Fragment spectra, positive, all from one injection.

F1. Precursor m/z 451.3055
81.0702 | 15.2 "C6H9+"
83.0493 | 16.6 "C5H7O+"
93.0700 | 15.3 "C7H9+"
95.0857 | 23.0 "C7H11+"
97.0649 | 17.4 "C6H9O+"
107.0856 | 17.3 "C8H11+"
109.0651 | 16.1 "C7H9O+"
109.1015 | 14.7 "C8H13+"
119.0856 | 13.8 "C9H11+"
121.1014 | 14.7 "C9H13+"
125.0598 | 21.4 "C7H9O2+"
133.1012 | 16.5
137.0963 | 20.6 "C9H13O+"
143.0704 | 100.0 "C7H11O3+"
145.1014 | 14.5
159.1169 | 11.9 "C12H15+"
173.0962 | 11.7 "C12H13O+"
433.2996 | 15.1
Interpretation: C26H43O6+; most likely C26H42O6 as [M+H]+. No structure assigned. Confidence 0.84. tR 553 s.

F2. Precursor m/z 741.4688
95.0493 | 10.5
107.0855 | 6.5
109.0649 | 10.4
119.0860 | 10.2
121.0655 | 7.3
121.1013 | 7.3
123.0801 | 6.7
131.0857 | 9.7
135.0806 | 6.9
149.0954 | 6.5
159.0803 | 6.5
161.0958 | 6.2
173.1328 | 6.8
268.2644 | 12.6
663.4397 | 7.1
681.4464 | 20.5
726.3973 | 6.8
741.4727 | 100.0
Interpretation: Low-mass fragments fit 173.1328 C13H17+, 159.0803 C11H11O+, 135.0806 C9H11O+, 131.0857 C10H11+, 123.0801 C8H11O+, 121.1013 C9H13+, 119.0860 C9H11+, 109.0649 C7H9O+, 107.0855 C8H11+, 95.0493 C6H7O+. No formula scored well. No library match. tR 561 s.

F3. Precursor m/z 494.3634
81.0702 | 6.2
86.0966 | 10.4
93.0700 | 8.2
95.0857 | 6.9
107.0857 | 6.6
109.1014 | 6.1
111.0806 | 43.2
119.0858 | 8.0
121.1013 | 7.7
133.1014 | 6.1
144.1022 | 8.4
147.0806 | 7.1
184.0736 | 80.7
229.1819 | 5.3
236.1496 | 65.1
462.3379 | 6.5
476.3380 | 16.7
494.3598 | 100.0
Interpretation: Low-mass fragments fit 144.1022 C7H14NO2+, 121.1013 C9H13+, 119.0858 C9H11+, 111.0806 C7H11O+, 109.1014 C8H13+, 107.0857 C8H11+, 95.0857 C7H11+, 93.0700 C7H9+, 86.0966 C5H12N+, 81.0702 C6H9+. No formula scored well. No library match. tR 576 s.

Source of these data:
Source given for the study: Ocean Environmental Samples
MS platform: Q Exactive
Method: Q Exactive LC-MS
Project: 220420 PlumesBlooms EnvMetabOrbi
